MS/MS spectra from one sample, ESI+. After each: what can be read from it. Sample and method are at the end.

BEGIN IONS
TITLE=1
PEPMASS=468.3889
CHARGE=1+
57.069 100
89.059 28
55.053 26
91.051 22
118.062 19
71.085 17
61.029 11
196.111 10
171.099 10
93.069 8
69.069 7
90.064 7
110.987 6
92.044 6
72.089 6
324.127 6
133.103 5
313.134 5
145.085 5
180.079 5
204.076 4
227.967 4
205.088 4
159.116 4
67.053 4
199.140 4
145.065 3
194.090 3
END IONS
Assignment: Best ion formula, uncertain: C24H54NO7+. Confidence 0.58. Retention time: 155 s.
Peak formulas, by exact mass: 55.053: C4H7+ | 57.069: C4H9+ | 61.029: C2H5O2+ | 69.069: C5H9+ | 71.085: C5H11+ | 93.069: C7H9+ | 145.085: C7H13O3+ | 171.099: C9H15O3+
Possible structures for C24H50O7 [M+NH4]+ (probability): Hexaethylene glycol monododecyl ether, CCCCCCCCCCCCOCCOCCOCCOCCOCCOCCO (0.39) | none of these (0.61)

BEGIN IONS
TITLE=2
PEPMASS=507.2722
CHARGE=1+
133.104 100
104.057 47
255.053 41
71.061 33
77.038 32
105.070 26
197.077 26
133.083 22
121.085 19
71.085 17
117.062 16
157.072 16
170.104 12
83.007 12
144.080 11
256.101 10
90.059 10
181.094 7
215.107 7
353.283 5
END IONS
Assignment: Small ions: 121.085 C5H13O3+, 105.070 C8H9+, 71.085 C5H11+, 71.061 C3H7N2+. Retention time: 157 s.

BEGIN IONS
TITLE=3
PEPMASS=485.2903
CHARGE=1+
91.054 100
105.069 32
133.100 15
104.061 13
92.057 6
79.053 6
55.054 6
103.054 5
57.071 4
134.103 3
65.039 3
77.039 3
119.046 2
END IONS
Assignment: Likely CCCc1ccc(C2OC(C(O)CO)C3OC(c4ccc(CCC)cc4)OC(CCC)C3O2)cc1 (C29H40O6, [M+H]+). Confidence 0.76. Retention time: 157 s.
Peak formulas, by exact mass: 55.054: C4H7+ | 79.053: C6H7+ | 91.054: C7H7+ benzyl/tropylium | 103.054: C8H7+ | 105.069: C8H9+ | 133.100: C10H13+
Possible structures for C29H40O6 [M+H]+ (probability): CCCc1ccc(C2OC(C(O)CO)C3OC(c4ccc(CCC)cc4)OC(CCC)C3O2)cc1 (0.76) | none of these (0.24)

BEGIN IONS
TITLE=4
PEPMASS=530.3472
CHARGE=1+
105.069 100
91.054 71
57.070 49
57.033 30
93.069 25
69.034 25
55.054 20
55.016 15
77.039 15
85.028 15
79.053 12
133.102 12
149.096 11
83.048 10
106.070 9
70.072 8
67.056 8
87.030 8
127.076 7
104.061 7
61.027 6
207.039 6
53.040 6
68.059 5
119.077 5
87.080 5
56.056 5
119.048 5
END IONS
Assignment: Small ions: 133.102 C10H13+, 77.039 C6H5+, 57.070 C4H9+, 57.033 C3H5O+, 55.054 C4H7+, 53.040 C4H5+. Tentative formulas, best first: C31H48NO6+ 0.34. Retention time: 157 s.

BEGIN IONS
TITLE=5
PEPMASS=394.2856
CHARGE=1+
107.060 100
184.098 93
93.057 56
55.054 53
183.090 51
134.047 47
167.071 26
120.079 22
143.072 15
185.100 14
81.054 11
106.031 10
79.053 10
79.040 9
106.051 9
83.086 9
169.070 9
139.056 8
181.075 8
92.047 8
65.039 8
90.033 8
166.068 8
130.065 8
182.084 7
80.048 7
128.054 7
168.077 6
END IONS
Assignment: Small ions: 130.065 C9H8N+, 83.086 C6H11+, 65.039 C5H5+, 55.054 C4H7+. Retention time: 160 s.

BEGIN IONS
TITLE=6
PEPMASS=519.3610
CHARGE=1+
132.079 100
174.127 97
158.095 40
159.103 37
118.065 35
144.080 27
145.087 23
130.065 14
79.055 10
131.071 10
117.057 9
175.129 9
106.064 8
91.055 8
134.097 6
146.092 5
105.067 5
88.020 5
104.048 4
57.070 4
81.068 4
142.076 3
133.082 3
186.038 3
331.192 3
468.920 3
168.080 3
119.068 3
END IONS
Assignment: Small ions: 174.127 C12H16N+, 134.097 C9H12N+, 130.065 C9H8N+, 118.065 C8H8N+, 91.055 C7H7+, 79.055 C6H7+. Retention time: 164 s.

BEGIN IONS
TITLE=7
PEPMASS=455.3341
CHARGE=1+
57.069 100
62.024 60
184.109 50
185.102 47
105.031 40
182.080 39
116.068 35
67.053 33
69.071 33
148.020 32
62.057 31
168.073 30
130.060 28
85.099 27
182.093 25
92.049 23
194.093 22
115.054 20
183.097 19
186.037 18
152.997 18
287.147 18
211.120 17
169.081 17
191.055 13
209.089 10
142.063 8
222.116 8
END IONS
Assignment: Small ions: 115.054 C9H7+, 85.099 C6H13+, 69.071 C5H9+, 57.069 C4H9+. Retention time: 168 s.

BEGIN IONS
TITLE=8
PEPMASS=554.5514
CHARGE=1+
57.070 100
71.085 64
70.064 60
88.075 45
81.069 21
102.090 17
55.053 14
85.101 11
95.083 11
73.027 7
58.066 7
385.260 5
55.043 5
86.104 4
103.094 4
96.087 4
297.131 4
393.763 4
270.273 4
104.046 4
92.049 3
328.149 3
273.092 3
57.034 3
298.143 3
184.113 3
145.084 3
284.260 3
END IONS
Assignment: Best ion formula, uncertain: C35H72NO3+. Confidence 0.88. Retention time: 170 s.
Peak formulas, by exact mass: 55.053: C4H7+ | 57.070: C4H9+ | 71.085: C5H11+ | 73.027: C3H5O2+ | 81.069: C6H9+ | 85.101: C6H13+

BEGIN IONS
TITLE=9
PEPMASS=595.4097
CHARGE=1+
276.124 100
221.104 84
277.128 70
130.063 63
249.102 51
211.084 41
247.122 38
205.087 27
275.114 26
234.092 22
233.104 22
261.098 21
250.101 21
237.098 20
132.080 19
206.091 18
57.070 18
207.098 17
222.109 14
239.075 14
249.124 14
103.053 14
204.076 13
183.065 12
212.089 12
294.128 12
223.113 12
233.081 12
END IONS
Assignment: Small ions: 57.070 C4H9+. Retention time: 171 s.

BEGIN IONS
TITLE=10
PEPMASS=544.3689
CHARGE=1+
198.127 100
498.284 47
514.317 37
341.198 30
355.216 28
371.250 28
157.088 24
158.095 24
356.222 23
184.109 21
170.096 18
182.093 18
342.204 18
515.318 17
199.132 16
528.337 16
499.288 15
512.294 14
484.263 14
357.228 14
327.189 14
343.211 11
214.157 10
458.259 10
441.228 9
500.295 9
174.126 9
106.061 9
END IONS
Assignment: Best ion formula, uncertain: C38H46N3+. Confidence 0.68. Retention time: 174 s.
Peak formulas, by exact mass: 158.095: C11H12N+ | 170.096: C12H12N+ | 174.126: C12H16N+ | 198.127: C14H16N+ | 214.157: C15H20N+ | 341.198: C24H25N2+ | 355.216: C25H27N2+ | 357.228: C25H29N2+ | 371.250: C26H31N2+ | 458.259: C32H32N3+ | 514.317: C36H40N3+ | 528.337: C37H42N3+
Possible structures for C38H45N3 [M+H]+ (probability): CC1=CC(C)(C)Nc2ccc(Cc3cc(Cc4ccc5c(c4)C(C)=CC(C)(C)N5)c4c(c3)C(C)=CC(C)(C)N4)cc21 (0.11) | CC1=CC(C)(C)Nc2ccc(C(C)(c3ccc4c(c3)C(C)=CC(C)(C)N4)c3ccc4c(c3)C(C)=CC(C)(C)N4)cc21 (in silico) (0.10) | none of these (0.79)

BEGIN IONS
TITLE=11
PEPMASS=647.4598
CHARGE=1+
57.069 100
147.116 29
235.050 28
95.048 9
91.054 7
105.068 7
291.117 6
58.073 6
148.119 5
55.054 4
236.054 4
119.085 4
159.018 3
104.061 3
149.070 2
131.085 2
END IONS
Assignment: [M+H]+ of C42H63O3P; best candidate, uncertain: Irgafos 168, CC(C)(C)c1ccc(OP(Oc2ccc(C(C)(C)C)cc2C(C)(C)C)Oc2ccc(C(C)(C)C)cc2C(C)(C)C)c(C(C)(C)C)c1. Class: Benzene and substituted derivatives. Confidence 0.54. Retention time: 178 s.
Peak formulas, by exact mass: 55.054: C4H7+ | 57.069: C4H9+ | 91.054: C7H7+ | 105.068: C8H9+ | 147.116: C11H15+ | 235.050: C12H12O3P+ | 291.117: C23H15+
Possible structures for C42H63O3P [M+H]+ (probability): Irgafos 168, CC(C)(C)c1ccc(OP(Oc2ccc(C(C)(C)C)cc2C(C)(C)C)Oc2ccc(C(C)(C)C)cc2C(C)(C)C)c(C(C)(C)C)c1 (0.54) | none of these (0.46)

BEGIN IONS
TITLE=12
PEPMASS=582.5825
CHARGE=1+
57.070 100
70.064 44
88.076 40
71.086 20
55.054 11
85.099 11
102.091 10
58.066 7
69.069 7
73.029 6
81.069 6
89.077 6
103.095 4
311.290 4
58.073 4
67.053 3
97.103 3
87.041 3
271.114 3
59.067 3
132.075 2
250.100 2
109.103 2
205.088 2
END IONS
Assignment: Tentative formulas, best first: C37H76NO3+ 0.60. Top candidate: [M+H]+ of C37H75NO3. Assuming C37H76NO3+: fragment formulas: 102.091 C5H12NO+, 88.076 C4H10NO+, 81.069 C6H9+, 73.029 C3H5O2+, 71.086 C5H11+, 70.064 C4H8N+, 69.069 C5H9+, 58.066 C3H8N+, 57.070 C4H9+, 55.054 C4H7+. Retention time: 181 s.

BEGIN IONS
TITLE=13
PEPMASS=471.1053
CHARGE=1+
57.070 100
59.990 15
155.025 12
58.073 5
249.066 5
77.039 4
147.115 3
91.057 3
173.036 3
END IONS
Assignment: Small ions: 57.070 C4H9+. Tentative formulas, best first: C19H23N2O10S+ 0.28. Retention time: 186 s.

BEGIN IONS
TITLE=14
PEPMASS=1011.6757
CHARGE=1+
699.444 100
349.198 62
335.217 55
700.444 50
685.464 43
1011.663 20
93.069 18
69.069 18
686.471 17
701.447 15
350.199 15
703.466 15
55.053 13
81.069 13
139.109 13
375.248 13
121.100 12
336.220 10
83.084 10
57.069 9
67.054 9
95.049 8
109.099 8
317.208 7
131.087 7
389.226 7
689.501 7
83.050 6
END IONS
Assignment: Best ion formula, uncertain: C57H96NaO13+. Retention time: 187 s.
Peak formulas, by exact mass: 55.053: C4H7+ | 57.069: C4H9+ | 67.054: C5H7+ | 69.069: C5H9+ | 81.069: C6H9+ | 83.050: C5H7O+ | 83.084: C6H11+ | 95.049: C6H7O+ | 121.100: C9H13+ | 131.087: C10H11+ | 139.109: C7H16NaO+ | 335.217: C18H32NaO4+ | 689.501: C41H69O8+ | 1011.663: precursor

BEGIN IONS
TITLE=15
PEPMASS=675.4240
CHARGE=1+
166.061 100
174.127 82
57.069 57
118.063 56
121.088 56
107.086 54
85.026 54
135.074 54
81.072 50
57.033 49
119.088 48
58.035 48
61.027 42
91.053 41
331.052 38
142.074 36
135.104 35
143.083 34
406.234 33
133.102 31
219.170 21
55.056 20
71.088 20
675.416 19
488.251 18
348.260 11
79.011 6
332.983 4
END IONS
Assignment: Small ions: 107.086 C8H11+, 61.027 C2H5O2+, 57.069 C4H9+, 57.033 C3H5O+. Retention time: 189 s.

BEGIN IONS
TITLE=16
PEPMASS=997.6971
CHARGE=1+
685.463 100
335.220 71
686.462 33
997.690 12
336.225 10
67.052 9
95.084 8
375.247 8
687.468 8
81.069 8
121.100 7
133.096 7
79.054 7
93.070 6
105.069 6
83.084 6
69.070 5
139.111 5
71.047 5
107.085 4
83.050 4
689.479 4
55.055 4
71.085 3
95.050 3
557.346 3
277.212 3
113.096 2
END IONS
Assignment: Best ion formula, uncertain: C57H98NaO12+. Retention time: 195 s.
Peak formulas, by exact mass: 69.070: C5H9+ | 71.047: C4H7O+ | 79.054: C6H7+ | 81.069: C6H9+ | 83.084: C6H11+ | 93.070: C7H9+ | 121.100: C9H13+ | 139.111: C9H15O+ | 375.247: C21H36NaO4+ | 997.690: precursor

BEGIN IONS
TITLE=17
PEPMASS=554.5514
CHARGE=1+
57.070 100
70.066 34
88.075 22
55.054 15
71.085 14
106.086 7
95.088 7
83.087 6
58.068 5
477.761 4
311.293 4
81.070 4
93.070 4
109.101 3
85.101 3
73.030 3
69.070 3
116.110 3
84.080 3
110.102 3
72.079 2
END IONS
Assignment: Best ion formula, uncertain: C35H72NO3+. Confidence 0.88. Retention time: 198 s.
Peak formulas, by exact mass: 55.054: C4H7+ | 57.070: C4H9+ | 71.085: C5H11+ | 81.070: C6H9+ | 83.087: C6H11+ | 311.293: C20H39O2+

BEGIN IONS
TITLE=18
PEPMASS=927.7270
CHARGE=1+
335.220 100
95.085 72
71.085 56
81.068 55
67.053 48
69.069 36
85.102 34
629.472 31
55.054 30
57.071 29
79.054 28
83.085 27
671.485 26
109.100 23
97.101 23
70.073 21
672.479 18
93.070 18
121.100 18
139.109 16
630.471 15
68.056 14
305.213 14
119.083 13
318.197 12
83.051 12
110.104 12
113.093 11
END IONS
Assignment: Best ion formula, uncertain: C55H100NaO9+. Retention time: 202 s.
Peak formulas, by exact mass: 55.054: C4H7+ | 57.071: C4H9+ | 69.069: C5H9+ | 71.085: C5H11+ | 79.054: C6H7+ | 83.085: C6H11+ | 85.102: C6H13+ | 93.070: C7H9+ | 95.085: C7H11+ | 97.101: C7H13+ | 109.100: C8H13+ | 121.100: C9H13+ | 139.109: C7H16NaO+ | 305.213: C19H29O3+ | 671.485: C39H68NaO7+

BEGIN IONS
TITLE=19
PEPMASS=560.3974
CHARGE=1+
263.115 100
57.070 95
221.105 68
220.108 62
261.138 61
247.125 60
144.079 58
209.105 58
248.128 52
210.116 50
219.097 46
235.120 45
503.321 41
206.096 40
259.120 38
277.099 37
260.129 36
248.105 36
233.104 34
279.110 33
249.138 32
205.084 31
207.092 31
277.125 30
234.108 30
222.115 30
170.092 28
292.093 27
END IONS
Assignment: Small ions: 57.070 C4H9+. Retention time: 202 s.

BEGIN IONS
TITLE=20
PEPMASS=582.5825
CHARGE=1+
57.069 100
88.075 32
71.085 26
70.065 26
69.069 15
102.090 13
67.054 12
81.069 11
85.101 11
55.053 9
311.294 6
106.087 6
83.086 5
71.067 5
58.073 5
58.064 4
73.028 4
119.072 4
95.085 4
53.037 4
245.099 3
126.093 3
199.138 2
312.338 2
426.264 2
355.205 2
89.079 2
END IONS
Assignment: Tentative formulas, best first: C37H76NO3+ 0.56. Top candidate: [M+H]+ of C37H75NO3. Assuming C37H76NO3+: fragments: 311.294 C20H39O2+, 106.087 C4H12NO2+, 102.090 C5H12NO+, 88.075 C4H10NO+, 85.101 C6H13+, 83.086 C6H11+, 81.069 C6H9+, 71.085 C5H11+, 70.065 C4H8N+, 69.069 C5H9+, 67.054 C5H7+, 58.064 C3H8N+, 57.069 C4H9+, 55.053 C4H7+. Retention time: 204 s.

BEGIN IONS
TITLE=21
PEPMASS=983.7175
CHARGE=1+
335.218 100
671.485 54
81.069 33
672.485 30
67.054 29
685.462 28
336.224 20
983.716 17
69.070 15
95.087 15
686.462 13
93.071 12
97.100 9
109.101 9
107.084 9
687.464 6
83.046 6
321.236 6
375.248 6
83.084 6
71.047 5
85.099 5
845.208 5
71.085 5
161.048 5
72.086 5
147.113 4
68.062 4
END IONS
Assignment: Ion C57H100NaO11+, likely [M+Na]+ of C57H100O11; structure open. Class: Glycerolipids. Confidence 0.95. Retention time: 209 s.
Peak formulas, by exact mass: 67.054: C5H7+ | 69.070: C5H9+ | 71.047: C4H7O+ | 71.085: C5H11+ | 81.069: C6H9+ | 83.046: C3H8NaO+ | 83.084: C6H11+ | 93.071: C7H9+ | 95.087: C7H11+ | 97.100: C7H13+ | 109.101: C8H13+ | 321.236: C18H34NaO3+ | 983.716: precursor

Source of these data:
Organism or sample type: Antarctic bacteria
Mass spectrometer: Agilent QTOF
Medium: ES
Dataset: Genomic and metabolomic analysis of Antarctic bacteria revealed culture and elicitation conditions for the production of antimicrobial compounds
